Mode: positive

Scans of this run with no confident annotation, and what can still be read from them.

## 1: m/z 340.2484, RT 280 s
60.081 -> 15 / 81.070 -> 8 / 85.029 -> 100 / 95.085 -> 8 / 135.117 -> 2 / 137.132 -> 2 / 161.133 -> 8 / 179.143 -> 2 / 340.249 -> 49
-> Main product ions: 161.133 C12H17+, 95.085 C7H11+, 85.029 C4H5O2+, 81.070 C6H9+, 60.081 C3H10N+. Probably CAR 12:2, C19H33NO4, as [M+H]+.

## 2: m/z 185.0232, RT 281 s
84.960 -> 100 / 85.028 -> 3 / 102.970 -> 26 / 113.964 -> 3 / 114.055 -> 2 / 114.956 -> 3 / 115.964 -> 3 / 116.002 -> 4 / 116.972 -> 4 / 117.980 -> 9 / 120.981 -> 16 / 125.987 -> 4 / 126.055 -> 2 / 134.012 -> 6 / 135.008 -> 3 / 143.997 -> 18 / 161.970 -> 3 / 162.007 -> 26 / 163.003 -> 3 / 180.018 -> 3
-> Likely calcium adduct ion: CaC5H9N2O3+.

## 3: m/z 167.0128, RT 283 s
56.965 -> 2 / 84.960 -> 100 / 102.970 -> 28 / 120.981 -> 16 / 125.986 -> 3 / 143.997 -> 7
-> Reads as inorganic or metal-containing ion.

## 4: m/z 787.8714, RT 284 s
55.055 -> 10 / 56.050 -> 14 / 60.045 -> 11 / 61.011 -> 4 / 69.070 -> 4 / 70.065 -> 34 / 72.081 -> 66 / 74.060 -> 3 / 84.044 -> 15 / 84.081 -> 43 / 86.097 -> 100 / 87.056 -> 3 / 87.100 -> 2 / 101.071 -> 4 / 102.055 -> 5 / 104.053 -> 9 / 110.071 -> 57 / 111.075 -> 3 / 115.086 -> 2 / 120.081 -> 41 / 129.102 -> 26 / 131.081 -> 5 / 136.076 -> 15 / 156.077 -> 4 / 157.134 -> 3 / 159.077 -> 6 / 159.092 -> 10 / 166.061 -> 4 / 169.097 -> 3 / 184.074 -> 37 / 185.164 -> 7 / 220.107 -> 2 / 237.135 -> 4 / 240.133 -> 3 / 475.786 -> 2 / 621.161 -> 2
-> By mass alone: 136.076 C8H10NO+, 129.102 C6H13N2O+, 120.081 C8H10N+, 110.071 C5H8N3+, 86.097 C5H12N+, 84.081 C5H10N+, 72.081 C4H10N+, 70.065 C4H8N+. No confident formula. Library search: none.

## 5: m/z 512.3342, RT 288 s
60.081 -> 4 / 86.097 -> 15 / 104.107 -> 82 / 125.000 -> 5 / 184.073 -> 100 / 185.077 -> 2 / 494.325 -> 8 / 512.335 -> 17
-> Fragment formulas: 184.073 C5H15NO4P+, 104.107 C5H14NO+. Tentatively the lipid LPC 16:0;O (C24H50NO8P, [M+H]+).

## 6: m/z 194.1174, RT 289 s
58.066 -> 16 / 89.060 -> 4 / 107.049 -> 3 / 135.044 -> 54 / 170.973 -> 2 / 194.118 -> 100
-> Losses from the precursor: C3H9N to 135.044. [M]+ of C11H16NO2; best candidate, uncertain: (4-carboxyphenyl)methyl-trimethylazanium, C[N+](C)(C)Cc1ccc(C(=O)O)cc1.
Chance of each structure for C11H16NO2 [M]+: (4-carboxyphenyl)methyl-trimethylazanium, C[N+](C)(C)Cc1ccc(C(=O)O)cc1 58%; (3-carboxyphenyl)methyl-trimethylazanium, C[N+](C)(C)Cc1cccc(C(=O)O)c1 6%; none of these 36%

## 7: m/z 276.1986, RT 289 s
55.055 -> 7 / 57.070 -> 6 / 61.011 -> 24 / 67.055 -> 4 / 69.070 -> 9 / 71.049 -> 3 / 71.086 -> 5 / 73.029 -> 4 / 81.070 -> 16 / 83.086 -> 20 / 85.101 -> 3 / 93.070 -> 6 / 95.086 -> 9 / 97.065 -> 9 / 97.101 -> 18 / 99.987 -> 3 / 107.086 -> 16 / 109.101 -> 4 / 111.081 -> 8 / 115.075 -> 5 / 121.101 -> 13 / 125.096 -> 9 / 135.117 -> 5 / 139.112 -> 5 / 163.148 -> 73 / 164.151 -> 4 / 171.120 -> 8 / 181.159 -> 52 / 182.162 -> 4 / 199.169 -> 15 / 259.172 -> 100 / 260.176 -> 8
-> Losses from the precursor: NH3 to 259.172. Tentative formulas, best first: C14H30NO2S+ (97% of fragment height). If right, neutral C14H29NO2S, [M+H]+. Under C14H30NO2S+: fragment formulas: 259.172 C14H27O2S+, 163.148 C12H19+. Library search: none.

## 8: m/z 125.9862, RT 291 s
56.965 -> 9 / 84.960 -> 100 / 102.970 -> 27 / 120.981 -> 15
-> Likely calcium adduct ion: CaC3H4NO2+.

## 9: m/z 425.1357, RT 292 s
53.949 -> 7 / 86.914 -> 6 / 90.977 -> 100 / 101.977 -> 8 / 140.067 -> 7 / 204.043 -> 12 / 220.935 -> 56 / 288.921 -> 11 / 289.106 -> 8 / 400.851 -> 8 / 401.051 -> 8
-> The ion is C22H26KO6+. Another ion of the same compound would help confirm this.

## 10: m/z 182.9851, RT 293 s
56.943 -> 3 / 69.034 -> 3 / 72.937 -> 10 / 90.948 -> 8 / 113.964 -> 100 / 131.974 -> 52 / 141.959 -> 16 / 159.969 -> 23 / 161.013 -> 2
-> Reads as inorganic or metal-containing ion.

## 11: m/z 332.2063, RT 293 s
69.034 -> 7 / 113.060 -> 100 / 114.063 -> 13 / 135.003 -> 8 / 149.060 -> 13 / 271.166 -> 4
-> Assigned ions: 149.060 C9H9O2+, 113.060 C6H9O2+, 69.034 C4H5O+. Tentative composition C16H30NO6+.
Chance of each structure for C16H26O6 [M+NH4]+: C=C(C)C(=O)OCCOCCCCOCCOC(=O)C(=C)C 38%; none of these 62%

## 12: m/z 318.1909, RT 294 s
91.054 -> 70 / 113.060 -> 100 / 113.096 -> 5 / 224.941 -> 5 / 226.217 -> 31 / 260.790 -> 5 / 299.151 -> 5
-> Tentative composition C15H28NO6+. A better scan would help confirm this.

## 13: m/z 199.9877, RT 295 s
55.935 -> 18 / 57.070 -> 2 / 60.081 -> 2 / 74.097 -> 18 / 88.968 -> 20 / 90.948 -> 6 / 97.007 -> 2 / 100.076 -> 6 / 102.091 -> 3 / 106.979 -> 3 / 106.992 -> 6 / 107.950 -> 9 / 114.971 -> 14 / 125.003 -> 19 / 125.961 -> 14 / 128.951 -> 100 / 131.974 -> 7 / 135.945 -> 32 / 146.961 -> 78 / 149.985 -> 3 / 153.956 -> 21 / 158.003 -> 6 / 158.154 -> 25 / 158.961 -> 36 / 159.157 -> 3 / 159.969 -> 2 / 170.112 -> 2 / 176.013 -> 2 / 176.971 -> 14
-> Reads as inorganic or metal-containing ion.

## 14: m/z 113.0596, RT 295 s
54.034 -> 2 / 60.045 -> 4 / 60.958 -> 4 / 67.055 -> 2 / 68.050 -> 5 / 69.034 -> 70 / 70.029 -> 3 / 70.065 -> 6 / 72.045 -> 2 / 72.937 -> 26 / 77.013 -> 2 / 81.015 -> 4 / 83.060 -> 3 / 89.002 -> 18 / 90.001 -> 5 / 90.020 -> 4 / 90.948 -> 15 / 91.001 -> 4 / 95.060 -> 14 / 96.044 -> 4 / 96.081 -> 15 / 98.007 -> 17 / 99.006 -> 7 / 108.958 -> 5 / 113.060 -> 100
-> The ion is C6H9O2+.

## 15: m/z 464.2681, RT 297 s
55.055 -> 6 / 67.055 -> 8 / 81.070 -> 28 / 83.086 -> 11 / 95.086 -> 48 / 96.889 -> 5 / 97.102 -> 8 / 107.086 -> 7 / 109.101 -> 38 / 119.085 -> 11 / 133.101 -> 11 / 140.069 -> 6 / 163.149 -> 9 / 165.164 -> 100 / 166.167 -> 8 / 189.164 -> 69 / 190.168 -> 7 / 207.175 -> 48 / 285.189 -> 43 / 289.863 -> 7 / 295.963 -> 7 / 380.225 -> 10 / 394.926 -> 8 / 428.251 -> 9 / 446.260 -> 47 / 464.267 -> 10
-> By mass alone: 165.164 C12H21+, 163.149 C12H19+, 133.101 C10H13+, 119.085 C9H11+, 109.101 C8H13+, 95.086 C7H11+, 83.086 C6H11+, 81.070 C6H9+. Tentative formulas, best first: C31H34N3O+ (78% of fragment height). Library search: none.

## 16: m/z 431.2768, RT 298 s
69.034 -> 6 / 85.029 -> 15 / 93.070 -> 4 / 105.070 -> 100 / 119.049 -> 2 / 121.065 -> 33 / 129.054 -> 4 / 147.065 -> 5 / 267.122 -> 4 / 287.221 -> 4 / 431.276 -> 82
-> Tentatively cholic acid, CC(CCC(=O)O)C1CCC2C3C(O)CC4CC(O)CCC4(C)C3CC(O)C12C or a related isomer (C24H40O5, [M+Na]+). A better scan would help confirm this.
Chance of each structure for C24H40O5 [M+Na]+: cholic acid, CC(CCC(=O)O)C1CCC2C3C(O)CC4CC(O)CCC4(C)C3CC(O)C12C 9%; Muricholic acid, CC(CCC(=O)O)C1CCC2C3C(O)C(O)C4CC(O)CCC4(C)C3CCC12C 7%; 6a,12a-Dihydroxylithocholic acid, CC(CCC(=O)O)C1CCC2C3CC(O)C4CC(O)CCC4(C)C3CC(O)C12C 6%; 3alpha,11beta,12beta-Trihydroxy-5beta-cholan-24-oic Acid, CC(CCC(=O)O)C1CCC2C3CCC4CC(O)CCC4(C)C3C(O)C(O)C12C 5%; 1,3,12-Trihydroxycholan-24-oic acid, CC(CCC(=O)O)C1CCC2C3CCC4CC(O)CC(O)C4(C)C3CC(O)C12C 4%; none of these 69%
